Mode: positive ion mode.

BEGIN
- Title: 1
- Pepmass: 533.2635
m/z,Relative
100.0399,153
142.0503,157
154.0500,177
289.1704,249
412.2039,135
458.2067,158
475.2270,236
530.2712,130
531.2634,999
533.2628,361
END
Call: Small ions: 142.0503 C6H8NO3+, 100.0399 C4H6NO2+. No confident formula. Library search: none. Retention 726 s.

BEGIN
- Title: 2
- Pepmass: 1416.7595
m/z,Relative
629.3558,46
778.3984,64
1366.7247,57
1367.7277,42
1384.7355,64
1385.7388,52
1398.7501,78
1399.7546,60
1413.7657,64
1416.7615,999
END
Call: C66H106N13O21+; most likely C66H105N13O21 as [M+H]+. No structure assigned. Retention 480 s.

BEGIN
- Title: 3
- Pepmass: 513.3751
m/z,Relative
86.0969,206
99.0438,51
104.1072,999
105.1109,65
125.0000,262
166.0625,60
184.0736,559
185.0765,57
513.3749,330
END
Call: Ion formula C25H55NO7P+; adduct and structure open. Class: Glycerophospholipids. The selected precursor is its M+1 isotope peak. Retention 573 s.

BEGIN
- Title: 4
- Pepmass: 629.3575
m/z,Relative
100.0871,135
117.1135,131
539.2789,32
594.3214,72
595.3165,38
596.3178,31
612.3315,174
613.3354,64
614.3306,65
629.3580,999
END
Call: Losses from the precursor: NH3 to 612.3315, H2O + NH3 to 594.3214. Small ions: 117.1135 C4H13N4+. Candidate ion formulas, none certain: C33H49N4O8+ 0.15. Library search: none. Retention 479 s.

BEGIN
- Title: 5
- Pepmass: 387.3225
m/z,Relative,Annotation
70.0655,297,C4H8N+
113.0711,38,C5H9N2O+
115.0868,899,C5H11N2O+
116.0708,251,C5H10NO2+
116.0898,43,
133.0969,66,C5H13N2O2+
351.3005,140,C21H39N2O2+ (loss of 2 H2O)
369.3118,439,C21H41N2O3+ (loss of H2O)
370.3139,97,
387.3222,999,precursor
END
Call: [M+H]+ of C21H42N2O4; a weak lead is 3-hydroxyhexadecanoyl ornithine, CCCCCCCCCCCCCC(O)CC(=O)NC(CCCN)C(=O)O or something close to it. Class: Carboxylic acids and derivatives. Retention 515 s.
Ranked candidates for C21H42N2O4 [M+H]+: 3-hydroxyhexadecanoyl ornithine, CCCCCCCCCCCCCC(O)CC(=O)NC(CCCN)C(=O)O 55%; other 45%

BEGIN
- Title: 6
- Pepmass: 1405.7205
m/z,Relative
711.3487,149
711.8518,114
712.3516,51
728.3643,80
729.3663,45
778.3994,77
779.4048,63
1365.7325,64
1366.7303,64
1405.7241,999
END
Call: Ion formula C66H102N12NaO20+; adduct and structure open. This ion alone may not settle the call. Retention 511 s.

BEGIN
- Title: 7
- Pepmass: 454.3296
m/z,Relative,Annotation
72.0817,12,C4H10N+
98.9843,38,H4O4P+
121.0645,20,C8H9O+
156.0419,31,C3H11NO4P+
173.0211,22,C3H10O6P+
282.2782,16,C18H36NO+ (loss of C4H13O5P)
313.2739,114,C19H37O3+ (loss of C3H12NO3P)
314.2788,25,
436.2842,22,
454.3297,999,precursor
END
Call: C22H49NO6P+; most likely C22H48NO6P as [M+H]+. No structure assigned. Class: Glycerophospholipids. A better scan would help confirm this. Retention 562 s.
Ranked candidates for C22H48NO6P [M+H]+: CCCCCCCCCCCCCCCCOCC(O)COP(=O)(O)OCCNC 17%; other 83%

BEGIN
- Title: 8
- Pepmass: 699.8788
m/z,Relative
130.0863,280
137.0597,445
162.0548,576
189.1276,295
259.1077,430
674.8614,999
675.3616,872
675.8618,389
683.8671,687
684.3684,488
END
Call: No confident formula. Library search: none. Retention 482 s.

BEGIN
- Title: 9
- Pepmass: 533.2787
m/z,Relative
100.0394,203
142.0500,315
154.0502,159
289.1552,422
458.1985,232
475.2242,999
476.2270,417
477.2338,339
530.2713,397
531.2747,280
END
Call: Small ions: 142.0500 C6H8NO3+, 100.0394 C4H6NO2+. No confident formula. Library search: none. Retention 652 s.

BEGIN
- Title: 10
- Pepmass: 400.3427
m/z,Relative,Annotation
85.0288,472,C4H5O2+
341.2703,48,C20H37O4+ (loss of C3H9N)
400.3427,999,precursor
END
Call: Ion formula C23H46NO4+; adduct and structure open. Class: Fatty Acyls. Retention 703 s.

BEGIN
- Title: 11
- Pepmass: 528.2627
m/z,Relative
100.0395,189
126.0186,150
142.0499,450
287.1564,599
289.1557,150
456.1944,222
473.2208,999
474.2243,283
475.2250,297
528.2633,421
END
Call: Small ions: 142.0499 C6H8NO3+, 126.0186 C5H4NO3+, 100.0395 C4H6NO2+. No confident formula. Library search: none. Retention 670 s.

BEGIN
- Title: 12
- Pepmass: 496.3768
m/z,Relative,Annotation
86.0968,213,C5H12N+
104.1072,967,C5H14NO+
105.1105,52,
121.1013,41,C9H13+
125.0000,245,C2H6O4P+
166.0625,57,C5H13NO3P+
184.0732,505,C5H15NO4P+
353.3062,381,C22H41O3+ (loss of C3H14NO3P)
354.3094,109,
496.3771,999,precursor
END
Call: A weak lead: LPC O-17:0, C25H54NO6P, [M+H]+. Retention 665 s.

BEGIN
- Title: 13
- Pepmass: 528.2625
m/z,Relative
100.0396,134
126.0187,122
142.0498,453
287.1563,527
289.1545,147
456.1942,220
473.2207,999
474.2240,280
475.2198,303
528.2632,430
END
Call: Small ions: 142.0498 C6H8NO3+, 126.0187 C5H4NO3+, 100.0396 C4H6NO2+. No confident formula. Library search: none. Retention 603 s.

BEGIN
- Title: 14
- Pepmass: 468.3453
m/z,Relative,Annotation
86.0968,206,C5H12N+
98.9846,24,
104.1071,921,C5H14NO+
105.1104,52,
124.9999,233,C2H6O4P+
166.0629,64,C5H13NO3P+
184.0733,445,C5H15NO4P+
185.0766,24,
468.3453,999,precursor
END
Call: Probably LPC O-15:0, C23H50NO6P, as [M+H]+. Retention 554 s.

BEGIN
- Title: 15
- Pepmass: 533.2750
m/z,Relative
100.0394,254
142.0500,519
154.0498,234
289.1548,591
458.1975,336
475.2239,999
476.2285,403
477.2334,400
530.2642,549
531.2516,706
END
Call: Small ions: 142.0500 C6H8NO3+, 100.0394 C4H6NO2+. No confident formula. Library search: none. Retention 686 s.

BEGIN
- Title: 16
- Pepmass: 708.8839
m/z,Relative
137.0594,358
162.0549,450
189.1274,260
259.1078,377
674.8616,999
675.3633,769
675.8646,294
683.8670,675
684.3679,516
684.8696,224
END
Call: No confident formula. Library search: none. Retention 484 s.

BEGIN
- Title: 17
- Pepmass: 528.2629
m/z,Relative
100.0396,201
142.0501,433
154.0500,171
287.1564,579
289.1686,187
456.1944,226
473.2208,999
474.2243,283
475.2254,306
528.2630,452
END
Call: Small ions: 142.0501 C6H8NO3+, 100.0396 C4H6NO2+. No confident formula. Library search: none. Retention 737 s.

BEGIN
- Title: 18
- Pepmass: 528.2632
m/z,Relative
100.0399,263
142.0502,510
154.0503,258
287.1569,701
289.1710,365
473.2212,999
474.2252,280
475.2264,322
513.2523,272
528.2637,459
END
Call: Small ions: 142.0502 C6H8NO3+, 100.0399 C4H6NO2+. No confident formula. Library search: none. Retention 706 s.

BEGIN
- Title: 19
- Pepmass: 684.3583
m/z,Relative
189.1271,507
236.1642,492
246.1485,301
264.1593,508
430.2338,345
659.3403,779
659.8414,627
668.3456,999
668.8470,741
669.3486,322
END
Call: No confident formula. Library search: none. Retention 489 s.

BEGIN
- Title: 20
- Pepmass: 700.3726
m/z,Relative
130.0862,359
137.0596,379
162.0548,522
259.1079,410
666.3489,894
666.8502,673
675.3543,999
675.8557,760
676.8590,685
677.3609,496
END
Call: No confident formula. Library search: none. Retention 475 s.

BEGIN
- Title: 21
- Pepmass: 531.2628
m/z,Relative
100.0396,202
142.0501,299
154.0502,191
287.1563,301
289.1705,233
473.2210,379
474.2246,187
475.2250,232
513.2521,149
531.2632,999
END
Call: Losses from the precursor: H2O to 513.2521. Small ions: 142.0501 C6H8NO3+, 100.0396 C4H6NO2+. No confident formula. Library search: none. Retention 698 s.

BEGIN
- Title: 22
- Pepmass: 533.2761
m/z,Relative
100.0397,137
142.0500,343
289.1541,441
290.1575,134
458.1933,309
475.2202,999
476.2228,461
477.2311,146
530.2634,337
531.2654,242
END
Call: Small ions: 142.0500 C6H8NO3+, 100.0397 C4H6NO2+. No confident formula. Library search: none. Retention 621 s.

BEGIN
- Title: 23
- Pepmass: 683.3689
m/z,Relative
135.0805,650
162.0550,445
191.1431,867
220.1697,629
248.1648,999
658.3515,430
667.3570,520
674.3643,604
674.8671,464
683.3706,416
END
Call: No confident formula. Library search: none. Retention 514 s.

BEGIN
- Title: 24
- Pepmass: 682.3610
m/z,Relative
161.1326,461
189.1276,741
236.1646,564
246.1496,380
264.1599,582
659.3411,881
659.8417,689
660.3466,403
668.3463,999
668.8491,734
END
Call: Small ions: 161.1326 C12H17+. No confident formula. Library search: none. Retention 496 s.

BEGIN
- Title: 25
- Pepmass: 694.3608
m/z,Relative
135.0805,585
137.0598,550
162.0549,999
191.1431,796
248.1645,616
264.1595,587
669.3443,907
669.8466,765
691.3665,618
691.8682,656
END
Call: No confident formula. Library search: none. Retention 509 s.

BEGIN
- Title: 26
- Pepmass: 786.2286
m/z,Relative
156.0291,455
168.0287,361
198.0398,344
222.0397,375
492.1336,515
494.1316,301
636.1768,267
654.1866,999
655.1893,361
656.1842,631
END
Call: Losses from the precursor: C5H8O4 to 654.1866. No confident formula. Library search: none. Retention 484 s.

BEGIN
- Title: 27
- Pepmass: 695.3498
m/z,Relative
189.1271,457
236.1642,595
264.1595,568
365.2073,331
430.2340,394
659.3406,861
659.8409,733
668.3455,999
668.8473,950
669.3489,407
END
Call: No confident formula. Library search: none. Retention 489 s.

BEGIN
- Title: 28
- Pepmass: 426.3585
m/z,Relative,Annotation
85.0289,572,C4H5O2+
144.1031,35,C7H14NO2+
426.3591,999,precursor
END
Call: Ion formula C25H48NO4+; adduct and structure open. Class: Fatty Acyls. Retention 730 s.

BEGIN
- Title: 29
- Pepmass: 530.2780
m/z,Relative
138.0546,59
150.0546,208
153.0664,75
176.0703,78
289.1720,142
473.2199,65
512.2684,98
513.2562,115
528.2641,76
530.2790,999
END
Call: Losses from the precursor: H2O to 512.2684. No confident formula. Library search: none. Retention 535 s.

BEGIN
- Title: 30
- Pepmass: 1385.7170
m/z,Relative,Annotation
714.3456,454,
732.3561,385,
1317.6725,483,C64H93N12O18+ (loss of CH8O3)
1318.6753,375,C61H96N11O21+ (loss of C4H5N)
1335.6832,628,C64H95N12O19+ (loss of CH6O2)
1336.6863,500,
1367.7081,999,C65H99N12O20+ (loss of H2O)
1368.7115,759,C65H100N12O20+•
1369.7139,320,
1385.7183,519,precursor
END
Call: [M+H]+ of C65H100N12O21; a weak lead is CC=C(NC(=O)C(NC(=O)CNC(=O)C(C)(O)C(O)C=CC(C)=CC(C)CC)C(C)O)C(=O)NC(C(=O)NC1C(=O)NC(COC)C(=O)NCC(=O)NC(C)C(=O)NC(C(C)O)C(=O)NC(C(OC)c2ccc(O)cc2)C(=O)N2CCCCC2C(=O)OC1C(C)C)C(C)C(C)C(N)=O or something close to it. Class: Peptidomimetics. Retention 491 s.
Ranked candidates for C65H100N12O21 [M+H]+: CC=C(NC(=O)C(NC(=O)CNC(=O)C(C)(O)C(O)C=CC(C)=CC(C)CC)C(C)O)C(=O)NC(C(=O)NC1C(=O)NC(COC)C(=O)NCC(=O)NC(C)C(=O)NC(C(C)O)C(=O)NC(C(OC)c2ccc(O)cc2)C(=O)N2CCCCC2C(=O)OC1C(C)C)C(C)C(C)C(N)=O 51%; CC=C(NC(=O)C(NC(=O)CNC(=O)C(C)(O)C(O)C=CC(C)=CC(C)CC)C(C)O)C(=O)NC(C(=O)NC1C(=O)NC(COC)C(=O)NCC(=O)NC(C)C(=O)NC(C(C)O)C(=O)NC(Cc2ccc(O)c(OC)c2)C(=O)N2CCCCC2C(=O)OC1C(C)C)C(C)C(C)C(N)=O 7%; other 42%

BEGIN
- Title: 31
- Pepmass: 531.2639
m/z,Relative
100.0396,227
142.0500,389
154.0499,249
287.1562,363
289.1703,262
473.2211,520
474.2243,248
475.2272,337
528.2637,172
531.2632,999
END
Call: Candidate ion formulas, none certain: C35H35N2O3+ 0.53. If right, neutral C35H34N2O3, [M+H]+. Under C35H35N2O3+: assigned ions: 475.2272 C33H31O3+, 473.2211 C32H29N2O2+, 289.1703 C20H21N2+, 287.1562 C20H19N2+, 154.0499 C7H8NO3+, 142.0500 C6H8NO3+, 100.0396 C4H6NO2+. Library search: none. Retention 754 s.

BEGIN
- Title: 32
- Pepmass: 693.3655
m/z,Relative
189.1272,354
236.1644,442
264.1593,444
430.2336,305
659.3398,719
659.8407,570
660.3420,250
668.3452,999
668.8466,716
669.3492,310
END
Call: No confident formula. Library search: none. Retention 491 s.

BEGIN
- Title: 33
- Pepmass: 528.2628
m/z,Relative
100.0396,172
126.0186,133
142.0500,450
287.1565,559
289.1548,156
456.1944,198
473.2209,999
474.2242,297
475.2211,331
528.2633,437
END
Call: Small ions: 142.0500 C6H8NO3+, 126.0186 C5H4NO3+, 100.0396 C4H6NO2+. No confident formula. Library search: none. Retention 638 s.

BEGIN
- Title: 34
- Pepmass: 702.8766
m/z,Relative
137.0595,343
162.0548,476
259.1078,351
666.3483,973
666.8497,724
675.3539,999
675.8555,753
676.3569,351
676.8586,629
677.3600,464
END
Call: No confident formula. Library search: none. Retention 476 s.

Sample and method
Sample origin: Corallistidae (sponge)
Method: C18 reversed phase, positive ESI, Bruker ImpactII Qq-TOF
Setting: Solomon Islands
Extract: dichloromethane-methanol (1:1)
Material: frozen sponge tissue
Project: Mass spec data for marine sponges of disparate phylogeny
